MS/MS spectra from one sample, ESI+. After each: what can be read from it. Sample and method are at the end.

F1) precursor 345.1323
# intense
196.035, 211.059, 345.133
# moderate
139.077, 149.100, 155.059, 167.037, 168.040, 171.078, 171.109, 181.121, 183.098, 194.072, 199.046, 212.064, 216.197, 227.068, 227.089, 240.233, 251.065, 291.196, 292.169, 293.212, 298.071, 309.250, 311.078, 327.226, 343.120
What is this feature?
Tentative composition C19H21O6+. Retention 306 s.

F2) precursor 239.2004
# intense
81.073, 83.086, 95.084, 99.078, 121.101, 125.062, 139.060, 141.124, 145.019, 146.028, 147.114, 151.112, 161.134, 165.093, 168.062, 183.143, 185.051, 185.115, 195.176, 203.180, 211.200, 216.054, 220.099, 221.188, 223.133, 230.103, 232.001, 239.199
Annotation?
Ion formula C15H27O2+; adduct and structure open. Some main peaks are unassigned, so the spectrum may be mixed. Retention 307 s.

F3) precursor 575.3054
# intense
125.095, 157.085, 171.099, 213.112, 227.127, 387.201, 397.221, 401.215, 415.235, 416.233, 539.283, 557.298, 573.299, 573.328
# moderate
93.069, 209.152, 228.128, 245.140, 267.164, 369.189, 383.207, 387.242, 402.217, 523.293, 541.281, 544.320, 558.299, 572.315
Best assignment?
Tentative composition C28H47O12+. The call may need more than this one scan. Retention 307 s.

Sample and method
Organism: Homo sapiens
Mass spectrometer: maXis
Material: skin of right hand
Title: Amazon urbanization skin and environmental samples
